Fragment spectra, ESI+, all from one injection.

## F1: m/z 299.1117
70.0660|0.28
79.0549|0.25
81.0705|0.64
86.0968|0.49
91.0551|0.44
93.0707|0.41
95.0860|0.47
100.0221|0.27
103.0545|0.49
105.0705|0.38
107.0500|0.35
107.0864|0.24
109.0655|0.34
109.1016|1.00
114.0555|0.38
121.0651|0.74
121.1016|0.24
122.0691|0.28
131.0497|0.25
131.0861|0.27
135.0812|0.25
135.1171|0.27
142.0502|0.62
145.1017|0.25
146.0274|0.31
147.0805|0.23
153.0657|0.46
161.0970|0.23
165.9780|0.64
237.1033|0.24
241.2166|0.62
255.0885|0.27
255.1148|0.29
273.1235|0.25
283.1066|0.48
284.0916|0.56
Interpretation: By mass alone: 153.0657 C7H9N2O2+, 142.0502 C6H8NO3+, 121.0651 C8H9O+, 109.1016 C8H13+, 103.0545 C8H7+, 95.0860 C7H11+, 86.0968 C5H12N+, 81.0705 C6H9+. Formula: undetermined. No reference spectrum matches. Retention 12.2 min.

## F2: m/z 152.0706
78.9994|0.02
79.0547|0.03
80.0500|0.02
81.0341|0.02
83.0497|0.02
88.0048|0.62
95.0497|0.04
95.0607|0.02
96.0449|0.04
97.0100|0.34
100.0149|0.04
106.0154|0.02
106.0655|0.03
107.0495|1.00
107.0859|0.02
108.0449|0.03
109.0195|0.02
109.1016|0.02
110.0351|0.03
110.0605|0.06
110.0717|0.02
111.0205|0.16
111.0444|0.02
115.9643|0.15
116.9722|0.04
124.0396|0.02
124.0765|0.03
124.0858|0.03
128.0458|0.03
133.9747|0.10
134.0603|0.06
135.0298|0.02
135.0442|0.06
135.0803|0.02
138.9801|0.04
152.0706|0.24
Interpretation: Mass differences fit CH3NO to 107.0495. Assigned ions: 135.0442 C8H7O2+, 134.0603 C8H8NO+, 107.0495 C7H7O+. Tentative composition C8H10NO2+. Retention 12.2 min.

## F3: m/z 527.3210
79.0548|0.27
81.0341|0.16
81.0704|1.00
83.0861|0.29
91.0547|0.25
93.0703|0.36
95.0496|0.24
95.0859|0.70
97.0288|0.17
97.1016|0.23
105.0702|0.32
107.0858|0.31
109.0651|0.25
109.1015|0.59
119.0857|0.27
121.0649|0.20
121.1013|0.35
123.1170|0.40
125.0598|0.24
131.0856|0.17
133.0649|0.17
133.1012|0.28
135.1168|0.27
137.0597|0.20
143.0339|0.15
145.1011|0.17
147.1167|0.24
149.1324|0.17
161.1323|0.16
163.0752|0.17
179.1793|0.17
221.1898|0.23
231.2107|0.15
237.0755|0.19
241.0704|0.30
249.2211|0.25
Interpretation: Main product ions: 109.1015 C8H13+, 95.0859 C7H11+, 81.0704 C6H9+. [M+H]+ of C28H46O9; a weak lead is Butyrolactol A, CC(CC=CC=CCCC=CC=CCCC(C)(C)C)C(O)C(O)C(O)C(O)C(O)C1OC(=O)C(O)C1O or something close to it. Estimated probability 0.50. Retention 12.2 min.
Ranked candidates for C28H46O9 [M+H]+: Butyrolactol A, CC(CC=CC=CCCC=CC=CCCC(C)(C)C)C(O)C(O)C(O)C(O)C(O)C1OC(=O)C(O)C1O, p=29% | not listed, p=71%

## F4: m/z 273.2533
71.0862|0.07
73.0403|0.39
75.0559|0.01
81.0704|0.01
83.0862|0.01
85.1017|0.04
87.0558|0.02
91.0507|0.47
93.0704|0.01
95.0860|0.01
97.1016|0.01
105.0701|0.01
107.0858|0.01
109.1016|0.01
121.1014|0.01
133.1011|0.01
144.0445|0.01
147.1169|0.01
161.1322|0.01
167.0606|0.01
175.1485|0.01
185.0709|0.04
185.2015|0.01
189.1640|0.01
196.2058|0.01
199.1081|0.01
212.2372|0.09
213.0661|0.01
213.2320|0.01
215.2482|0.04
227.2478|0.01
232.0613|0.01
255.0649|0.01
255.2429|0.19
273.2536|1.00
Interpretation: Mass differences fit H2O to 255.2429. Fragment formulas: 91.0507 C2H7N2O2+, 73.0403 C2H5N2O+. Tentative composition C15H33N2O2+. Estimated probability 0.84. Retention 12.3 min.

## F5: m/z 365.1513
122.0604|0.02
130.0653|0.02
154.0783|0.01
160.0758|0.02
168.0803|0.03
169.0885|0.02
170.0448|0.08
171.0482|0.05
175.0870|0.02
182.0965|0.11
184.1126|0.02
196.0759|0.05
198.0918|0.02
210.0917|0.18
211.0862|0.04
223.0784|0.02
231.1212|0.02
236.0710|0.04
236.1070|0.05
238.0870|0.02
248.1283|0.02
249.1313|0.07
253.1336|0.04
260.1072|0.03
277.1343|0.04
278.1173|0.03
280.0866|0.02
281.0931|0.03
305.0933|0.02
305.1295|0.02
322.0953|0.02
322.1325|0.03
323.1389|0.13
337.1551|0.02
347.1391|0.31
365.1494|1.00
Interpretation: By mass alone: 170.0448 C7H8NO4+, 130.0653 C9H8N+, 122.0604 C7H8NO+. Formula: undetermined. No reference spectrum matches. Retention 12.4 min.

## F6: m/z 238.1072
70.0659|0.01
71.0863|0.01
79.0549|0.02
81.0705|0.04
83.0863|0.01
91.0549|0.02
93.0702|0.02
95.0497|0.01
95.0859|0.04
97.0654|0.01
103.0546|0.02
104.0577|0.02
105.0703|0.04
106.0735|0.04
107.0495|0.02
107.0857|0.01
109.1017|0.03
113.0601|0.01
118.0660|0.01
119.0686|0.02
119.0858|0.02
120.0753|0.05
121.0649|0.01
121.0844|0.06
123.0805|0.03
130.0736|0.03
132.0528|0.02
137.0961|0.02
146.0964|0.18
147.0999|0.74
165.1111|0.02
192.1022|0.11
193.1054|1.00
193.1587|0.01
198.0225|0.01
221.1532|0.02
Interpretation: Mass differences fit CH2O2 to 192.1022. Main product ions: 192.1022 C11H14NO2+, 146.0964 C10H12N+, 105.0703 C8H9+, 95.0859 C7H11+. Ion C12H16NO4+, likely [M+H]+ of C12H15NO4; structure open. Some main peaks are unassigned, so the spectrum may be mixed. Retention 12.2 min.

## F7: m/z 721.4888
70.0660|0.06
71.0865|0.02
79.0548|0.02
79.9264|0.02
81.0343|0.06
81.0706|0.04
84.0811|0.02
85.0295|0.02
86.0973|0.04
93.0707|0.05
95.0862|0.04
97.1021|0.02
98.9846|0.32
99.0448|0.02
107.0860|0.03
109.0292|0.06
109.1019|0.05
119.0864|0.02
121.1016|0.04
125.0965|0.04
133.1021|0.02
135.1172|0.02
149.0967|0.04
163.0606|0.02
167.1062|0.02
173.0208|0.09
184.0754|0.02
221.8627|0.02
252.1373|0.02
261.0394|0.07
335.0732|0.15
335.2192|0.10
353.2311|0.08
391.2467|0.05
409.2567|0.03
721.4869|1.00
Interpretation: By mass alone: 149.0967 C10H13O+, 135.1172 C10H15+, 125.0965 C8H13O+, 121.1016 C9H13+, 109.1019 C8H13+, 107.0860 C8H11+, 95.0862 C7H11+, 79.0548 C6H7+. Formula: undetermined. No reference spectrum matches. Retention 12.3 min.

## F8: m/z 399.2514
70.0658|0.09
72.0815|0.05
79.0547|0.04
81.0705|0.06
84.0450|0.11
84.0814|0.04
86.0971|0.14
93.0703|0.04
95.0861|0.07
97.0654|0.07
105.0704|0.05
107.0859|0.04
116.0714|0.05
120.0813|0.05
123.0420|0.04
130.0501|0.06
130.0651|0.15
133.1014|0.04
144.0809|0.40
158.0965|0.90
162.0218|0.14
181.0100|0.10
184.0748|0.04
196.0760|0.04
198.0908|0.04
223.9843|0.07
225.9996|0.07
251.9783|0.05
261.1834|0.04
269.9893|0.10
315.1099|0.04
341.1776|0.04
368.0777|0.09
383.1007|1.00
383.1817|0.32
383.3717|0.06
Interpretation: By mass alone: 158.0965 C11H12N+, 144.0809 C10H10N+, 130.0651 C9H8N+, 130.0501 C5H8NO3+, 97.0654 C6H9O+, 95.0861 C7H11+, 84.0450 C4H6NO+. Formula: undetermined. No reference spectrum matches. Retention 12.4 min.

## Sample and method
Sample origin: Streptomyces cattleya
Mass spectrometer: Q Exactive
Medium: R5A
Genotype: wild type
Extract: methanol
Study: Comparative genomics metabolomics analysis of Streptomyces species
